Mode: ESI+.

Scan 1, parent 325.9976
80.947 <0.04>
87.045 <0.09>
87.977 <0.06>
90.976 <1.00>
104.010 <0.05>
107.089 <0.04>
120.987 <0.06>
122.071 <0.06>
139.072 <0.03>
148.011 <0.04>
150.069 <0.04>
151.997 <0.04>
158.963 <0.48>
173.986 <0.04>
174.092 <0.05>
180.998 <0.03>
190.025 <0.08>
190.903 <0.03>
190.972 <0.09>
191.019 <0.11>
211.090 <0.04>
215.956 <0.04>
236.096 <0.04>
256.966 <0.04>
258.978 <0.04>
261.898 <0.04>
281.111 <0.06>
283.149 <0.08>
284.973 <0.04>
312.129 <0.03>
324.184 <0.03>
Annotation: Low-mass fragments fit 122.071 C6H8N3+, 87.045 C4H7O2+. Formula: undetermined. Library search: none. Observed at 9.9 min.

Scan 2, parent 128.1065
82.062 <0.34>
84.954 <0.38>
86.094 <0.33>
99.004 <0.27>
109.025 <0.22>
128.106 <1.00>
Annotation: Ion formula C7H14NO+; adduct and structure open. A better scan would help confirm this. Observed at 2.1 min.

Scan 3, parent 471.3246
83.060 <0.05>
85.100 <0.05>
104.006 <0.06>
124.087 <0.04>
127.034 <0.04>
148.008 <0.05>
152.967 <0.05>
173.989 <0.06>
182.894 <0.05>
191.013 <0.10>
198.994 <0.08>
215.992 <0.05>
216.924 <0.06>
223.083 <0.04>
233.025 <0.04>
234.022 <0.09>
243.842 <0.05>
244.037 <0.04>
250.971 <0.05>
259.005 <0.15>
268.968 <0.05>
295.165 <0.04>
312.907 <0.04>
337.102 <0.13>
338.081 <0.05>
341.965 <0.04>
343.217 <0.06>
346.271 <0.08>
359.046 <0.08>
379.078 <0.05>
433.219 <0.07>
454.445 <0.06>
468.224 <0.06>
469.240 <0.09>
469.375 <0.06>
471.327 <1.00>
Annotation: Low-mass fragments fit 124.087 C6H10N3+, 83.060 C4H7N2+. Formula: undetermined. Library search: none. Observed at 10.1 min.

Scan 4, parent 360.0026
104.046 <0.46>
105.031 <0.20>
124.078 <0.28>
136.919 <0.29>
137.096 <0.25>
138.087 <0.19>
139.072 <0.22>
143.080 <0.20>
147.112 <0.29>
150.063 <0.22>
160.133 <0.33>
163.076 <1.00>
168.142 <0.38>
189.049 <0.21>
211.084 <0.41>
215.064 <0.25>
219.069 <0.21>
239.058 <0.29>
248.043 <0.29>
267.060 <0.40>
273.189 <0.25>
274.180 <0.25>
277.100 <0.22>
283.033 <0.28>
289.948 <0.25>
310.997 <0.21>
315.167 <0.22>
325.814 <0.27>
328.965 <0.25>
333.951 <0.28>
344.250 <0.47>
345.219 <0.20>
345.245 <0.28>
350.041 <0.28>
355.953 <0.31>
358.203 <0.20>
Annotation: Low-mass fragments fit 147.112 C6H15N2O2+. Formula: undetermined. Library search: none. Observed at 3.3 min.

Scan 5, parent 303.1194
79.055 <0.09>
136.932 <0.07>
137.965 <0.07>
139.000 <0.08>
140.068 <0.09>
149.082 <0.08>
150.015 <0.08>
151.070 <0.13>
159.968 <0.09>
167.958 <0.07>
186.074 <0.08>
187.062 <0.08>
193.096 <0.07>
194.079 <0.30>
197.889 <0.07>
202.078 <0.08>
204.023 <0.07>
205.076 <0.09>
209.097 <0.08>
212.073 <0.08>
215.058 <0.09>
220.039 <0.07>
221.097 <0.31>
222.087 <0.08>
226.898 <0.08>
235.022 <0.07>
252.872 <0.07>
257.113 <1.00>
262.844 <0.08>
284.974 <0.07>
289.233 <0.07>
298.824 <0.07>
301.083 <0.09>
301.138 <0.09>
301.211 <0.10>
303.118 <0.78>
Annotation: Tentative composition C15H20NaO5+. A better scan would help confirm this. Observed at 0.5 min.

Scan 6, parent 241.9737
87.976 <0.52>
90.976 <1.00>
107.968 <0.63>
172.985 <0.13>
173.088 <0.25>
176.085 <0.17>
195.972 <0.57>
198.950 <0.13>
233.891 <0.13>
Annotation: Reads as inorganic or metal-containing ion. Estimated probability 0.65. Observed at 9.7 min.

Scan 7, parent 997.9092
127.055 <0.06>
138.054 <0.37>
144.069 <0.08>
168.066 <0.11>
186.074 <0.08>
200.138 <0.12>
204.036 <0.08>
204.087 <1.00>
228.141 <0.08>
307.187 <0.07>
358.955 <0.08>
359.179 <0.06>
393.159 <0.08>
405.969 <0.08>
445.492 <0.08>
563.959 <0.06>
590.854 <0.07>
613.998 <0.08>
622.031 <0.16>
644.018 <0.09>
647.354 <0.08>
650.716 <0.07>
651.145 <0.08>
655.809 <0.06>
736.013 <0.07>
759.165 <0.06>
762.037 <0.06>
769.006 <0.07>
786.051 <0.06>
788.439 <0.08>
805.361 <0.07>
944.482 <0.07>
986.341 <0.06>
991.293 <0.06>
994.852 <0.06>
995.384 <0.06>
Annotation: Low-mass fragments fit 168.066 C8H10NO3+, 127.055 C10H7+. Formula: undetermined. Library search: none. Observed at 0.7 min.

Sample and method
Sample origin: Homo sapiens
Mass spectrometer: impact
Preparation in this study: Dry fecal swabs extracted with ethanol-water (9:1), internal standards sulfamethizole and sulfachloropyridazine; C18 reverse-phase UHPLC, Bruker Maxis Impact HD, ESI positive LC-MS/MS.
Clinical group: healthy
Method: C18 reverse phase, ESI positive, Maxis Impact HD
Extract: ethanol-water (9:1)
Time: day 2
Material: feces
Dataset: Malawi Legume Study
